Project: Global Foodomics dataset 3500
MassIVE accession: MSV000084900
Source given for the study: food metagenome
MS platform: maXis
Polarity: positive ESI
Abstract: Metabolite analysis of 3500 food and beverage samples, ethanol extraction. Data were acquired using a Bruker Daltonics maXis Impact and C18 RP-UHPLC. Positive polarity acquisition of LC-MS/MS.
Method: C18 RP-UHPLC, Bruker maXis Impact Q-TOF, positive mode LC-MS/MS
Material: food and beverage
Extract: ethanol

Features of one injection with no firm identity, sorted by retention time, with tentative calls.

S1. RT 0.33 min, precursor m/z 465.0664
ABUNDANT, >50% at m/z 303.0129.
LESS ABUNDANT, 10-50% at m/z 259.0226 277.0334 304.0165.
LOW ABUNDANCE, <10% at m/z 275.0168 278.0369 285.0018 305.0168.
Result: Tentative composition C20H17O13+. Estimated probability 0.70.
Fragment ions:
277.0334 C13H9O7+
259.0226 C13H7O6+

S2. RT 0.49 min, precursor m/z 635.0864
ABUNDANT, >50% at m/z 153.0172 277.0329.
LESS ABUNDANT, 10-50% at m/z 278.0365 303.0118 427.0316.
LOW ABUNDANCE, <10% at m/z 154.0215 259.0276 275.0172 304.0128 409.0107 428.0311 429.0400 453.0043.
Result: Ion C27H23O18+, likely [M+H]+ of C27H22O18; structure open. Class: Tannins. Estimated probability 0.97.
Possible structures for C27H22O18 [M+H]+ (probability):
Corilagin, O=C(OC1OC2COC(=O)c3cc(O)c(O)c(O)c3-c3c(cc(O)c(O)c3O)C(=O)OC(C2O)C1O)c1cc(O)c(O)c(O)c1: 0.30
Strictinin, O=C(OC1OC2COC(=O)c3cc(O)c(O)c(O)c3-c3c(cc(O)c(O)c3O)C(=O)OC2C(O)C1O)c1cc(O)c(O)c(O)c1: 0.09
O=C(OC(C(=O)CO)C1OC(=O)c2cc(O)c(O)c(O)c2-c2c(cc(O)c(O)c2O)C(=O)OCC1O)c1cc(O)c(O)c(O)c1: 0.03
not listed: 0.58
Fragment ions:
427.0316 C13H15O16+
277.0329 C13H9O7+
259.0276 C6H11O11+
153.0172 C7H5O4+

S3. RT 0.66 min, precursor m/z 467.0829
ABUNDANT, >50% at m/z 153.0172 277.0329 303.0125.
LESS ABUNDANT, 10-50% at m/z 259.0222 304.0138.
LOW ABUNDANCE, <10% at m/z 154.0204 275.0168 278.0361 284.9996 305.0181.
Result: Tentative composition C20H19O13+. Estimated probability 0.79.
Fragment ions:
277.0329 C13H9O7+
259.0222 C13H7O6+
153.0172 C7H5O4+

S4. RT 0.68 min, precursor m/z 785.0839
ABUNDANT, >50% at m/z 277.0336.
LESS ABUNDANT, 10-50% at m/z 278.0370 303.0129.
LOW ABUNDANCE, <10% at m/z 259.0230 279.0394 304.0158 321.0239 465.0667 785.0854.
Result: Ion C34H25O22+, likely [M+H]+ of C34H24O22; structure open. Class: Tannins. Estimated probability 0.98.
Possible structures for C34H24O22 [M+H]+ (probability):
Pedunculagin, O=C1OCC2OC(O)C3OC(=O)c4cc(O)c(O)c(O)c4-c4c(cc(O)c(O)c4O)C(=O)OC3C2OC(=O)c2cc(O)c(O)c(O)c2-c2c1cc(O)c(O)c2O: 0.30
not listed: 0.70
Fragment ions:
785.0854 precursor
277.0336 C13H9O7+

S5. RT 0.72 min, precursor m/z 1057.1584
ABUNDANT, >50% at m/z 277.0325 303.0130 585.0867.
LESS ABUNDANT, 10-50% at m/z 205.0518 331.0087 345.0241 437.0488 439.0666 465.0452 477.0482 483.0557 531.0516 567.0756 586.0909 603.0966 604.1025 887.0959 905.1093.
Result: [M+H]+ of C49H36O27; a weak lead is O=C1OCC(O)C(C2OC(=O)c3cc(O)c(O)c(O)c3-c3c(O)c(O)c(O)c4c3C(=O)OC2C4c2c(O)cc(O)c3c2OC(c2ccc(O)c(O)c2)C(O)C3)OC(=O)c2cc(O)c(O)c(O)c2-c2c1cc(O)c(O)c2O or something close to it. Class: Tannins. Estimated probability 0.51.
Possible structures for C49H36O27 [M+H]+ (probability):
O=C1OCC(O)C(C2OC(=O)c3cc(O)c(O)c(O)c3-c3c(O)c(O)c(O)c4c3C(=O)OC2C4c2c(O)cc(O)c3c2OC(c2ccc(O)c(O)c2)C(O)C3)OC(=O)c2cc(O)c(O)c(O)c2-c2c1cc(O)c(O)c2O: 0.22
O=C1OCC(O)C(C2OC(=O)c3cc(O)c(O)c(O)c3-c3c(O)c(O)c(O)c4c3C(=O)OC2C4c2c(O)cc3c(c2O)CC(O)C(c2ccc(O)c(O)c2)O3)OC(=O)c2cc(O)c(O)c(O)c2-c2c1cc(O)c(O)c2O: 0.06
not listed: 0.72
Fragment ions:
905.1093 C45H29O21+
887.0959 C41H27O23+
477.0482 C17H17O16+
465.0452 C23H13O11+
437.0488 C22H13O10+
345.0241 C16H9O9+
277.0325 C13H9O7+

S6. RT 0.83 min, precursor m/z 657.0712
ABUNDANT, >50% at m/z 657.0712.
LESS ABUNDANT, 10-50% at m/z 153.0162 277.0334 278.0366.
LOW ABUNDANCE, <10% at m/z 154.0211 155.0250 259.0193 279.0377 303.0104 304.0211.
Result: [M+Na]+ of C27H22O18; a weak lead is O=C(OC1C(O)OC2COC(=O)c3cc(O)c(O)c(O)c3-c3c(cc(O)c(O)c3O)C(=O)OC1C2O)c1cc(O)c(O)c(O)c1 or something close to it. Class: Tannins. Another ion of the same compound would help confirm this. Estimated probability 0.51.
Fragment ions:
657.0712 precursor
304.0211 C14H8O8+•
277.0334 C13H9O7+
259.0193 C11H8NaO6+
153.0162 C5H6NaO4+

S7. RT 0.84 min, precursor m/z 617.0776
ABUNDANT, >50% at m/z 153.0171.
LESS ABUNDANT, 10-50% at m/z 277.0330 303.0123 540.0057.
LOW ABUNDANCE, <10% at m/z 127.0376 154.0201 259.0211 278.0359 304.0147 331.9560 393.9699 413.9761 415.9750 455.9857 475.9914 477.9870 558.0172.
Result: Likely Corilagin, O=C(OC1OC2COC(=O)c3cc(O)c(O)c(O)c3-c3c(cc(O)c(O)c3O)C(=O)OC(C2O)C1O)c1cc(O)c(O)c(O)c1 or a close isomer (C27H22O18, [M+H-H2O]+). Class: Tannins. Estimated probability 0.72.
Possible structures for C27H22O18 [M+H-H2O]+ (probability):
Corilagin, O=C(OC1OC2COC(=O)c3cc(O)c(O)c(O)c3-c3c(cc(O)c(O)c3O)C(=O)OC(C2O)C1O)c1cc(O)c(O)c(O)c1: 0.16
not listed: 0.84
Fragment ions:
277.0330 C13H9O7+
153.0171 C7H5O4+

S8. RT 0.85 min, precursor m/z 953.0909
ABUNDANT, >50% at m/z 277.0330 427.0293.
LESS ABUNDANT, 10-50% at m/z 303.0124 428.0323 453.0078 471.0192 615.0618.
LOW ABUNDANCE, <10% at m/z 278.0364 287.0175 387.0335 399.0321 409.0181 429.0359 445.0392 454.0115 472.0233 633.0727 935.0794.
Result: [M+H]+ of C41H28O27; a weak lead is O=C(O)c1cc(O)c(O)c(O)c1Oc1cc2c(c(O)c1O)-c1c(cc(O)c(O)c1O)C(=O)OCC1OC(O)C3OC(=O)c4cc(O)c(O)c(O)c4-c4c(cc(O)c(O)c4O)C(=O)OC3C1OC2=O or something close to it. Class: Tannins. Estimated probability 0.52.
Fragment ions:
935.0794 C41H27O26+ loss of H2O
471.0192 C21H11O13+
427.0293 C20H11O11+
399.0321 C19H11O10+
387.0335 C18H11O10+
277.0330 C13H9O7+

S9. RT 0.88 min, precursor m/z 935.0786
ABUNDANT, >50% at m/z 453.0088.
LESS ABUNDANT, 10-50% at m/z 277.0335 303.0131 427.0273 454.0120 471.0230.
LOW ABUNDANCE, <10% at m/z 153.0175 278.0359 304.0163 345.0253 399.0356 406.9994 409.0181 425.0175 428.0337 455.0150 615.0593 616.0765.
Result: [M+H]+ of C41H26O26; a weak lead is O=C1Oc2cc3c(c(O)c2O)-c2c(cc(O)c(O)c2O)C(=O)OC2C(O)OC4COC(=O)c5cc(c(O)c(O)c5-c5c(cc(O)c(O)c5O)C(=O)OC4C2OC3=O)Oc2c1cc(O)c(O)c2O or something close to it. Class: Tannins. Estimated probability 0.50.
Fragment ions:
615.0593 C27H19O17+
427.0273 C20H11O11+
277.0335 C13H9O7+
153.0175 C7H5O4+

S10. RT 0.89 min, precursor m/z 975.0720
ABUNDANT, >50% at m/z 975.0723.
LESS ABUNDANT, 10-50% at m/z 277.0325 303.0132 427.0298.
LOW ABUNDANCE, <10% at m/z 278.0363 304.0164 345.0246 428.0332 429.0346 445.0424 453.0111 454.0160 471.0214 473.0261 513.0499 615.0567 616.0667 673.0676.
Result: The ion is C41H28NaO27+. Class: Tannins. Estimated probability 0.96.

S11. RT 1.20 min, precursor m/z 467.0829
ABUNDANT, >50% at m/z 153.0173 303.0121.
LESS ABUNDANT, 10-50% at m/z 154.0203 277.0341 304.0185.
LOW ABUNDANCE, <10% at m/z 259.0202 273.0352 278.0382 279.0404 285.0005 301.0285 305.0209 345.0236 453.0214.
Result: Tentative composition C20H19O13+. Estimated probability 0.79.
Fragment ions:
345.0236 C16H9O9+
304.0185 C14H8O8+•
277.0341 C13H9O7+
153.0173 C7H5O4+

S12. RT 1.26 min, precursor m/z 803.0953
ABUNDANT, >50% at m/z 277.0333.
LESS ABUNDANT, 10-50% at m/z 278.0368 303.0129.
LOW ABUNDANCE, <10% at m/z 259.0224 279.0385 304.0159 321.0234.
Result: Tentative composition C34H27O23+. Estimated probability 0.62.
Fragment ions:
277.0333 C13H9O7+

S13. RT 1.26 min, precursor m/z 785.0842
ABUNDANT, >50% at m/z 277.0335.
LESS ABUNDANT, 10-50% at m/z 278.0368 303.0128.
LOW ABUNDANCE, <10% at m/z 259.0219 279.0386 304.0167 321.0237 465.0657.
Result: Ion C34H25O22+, likely [M+H]+ of C34H24O22; structure open. Class: Tannins. Estimated probability 0.98.
Possible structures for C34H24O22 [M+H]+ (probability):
Pedunculagin, O=C1OCC2OC(O)C3OC(=O)c4cc(O)c(O)c(O)c4-c4c(cc(O)c(O)c4O)C(=O)OC3C2OC(=O)c2cc(O)c(O)c(O)c2-c2c1cc(O)c(O)c2O: 0.30
not listed: 0.70
Fragment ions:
277.0335 C13H9O7+

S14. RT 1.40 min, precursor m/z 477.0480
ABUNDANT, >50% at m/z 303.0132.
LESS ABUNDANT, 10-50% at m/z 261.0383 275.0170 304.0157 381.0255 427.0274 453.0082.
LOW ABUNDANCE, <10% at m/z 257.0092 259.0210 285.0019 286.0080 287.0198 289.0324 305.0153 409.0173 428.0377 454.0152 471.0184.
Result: Ranked ion formulas (unconfirmed): C21H17O11S+ 0.20. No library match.

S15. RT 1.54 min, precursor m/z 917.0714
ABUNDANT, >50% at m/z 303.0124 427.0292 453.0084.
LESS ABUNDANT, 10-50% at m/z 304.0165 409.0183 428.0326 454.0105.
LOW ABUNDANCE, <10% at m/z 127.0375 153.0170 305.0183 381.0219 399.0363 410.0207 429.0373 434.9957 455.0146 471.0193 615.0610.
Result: Ion C41H25O25+, likely [M+H-H2O]+ of C41H26O26; structure open. Class: Tannins. Estimated probability 0.89.
Possible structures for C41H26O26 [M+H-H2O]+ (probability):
Alnusiin, O=C1OCC2OC(O)C3OC(=O)c4cc(O)c(O)c(O)c4-c4c(cc(O)c(O)c4O)C(=O)OC3C2OC(=O)c2cc(O)c(O)c3oc(=O)c4cc(O)c(c(O)c4c23)Oc2c1cc(O)c(O)c2O: 0.07
O=C1Oc2cc3c(c(O)c2O)-c2c(cc(O)c(O)c2O)C(=O)OC2C(O)OC4COC(=O)c5cc(c(O)c(O)c5-c5c(cc(O)c(O)c5O)C(=O)OC4C2OC3=O)Oc2c1cc(O)c(O)c2O: 0.04
not listed: 0.89
Fragment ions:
471.0193 C21H11O13+
427.0292 C20H11O11+
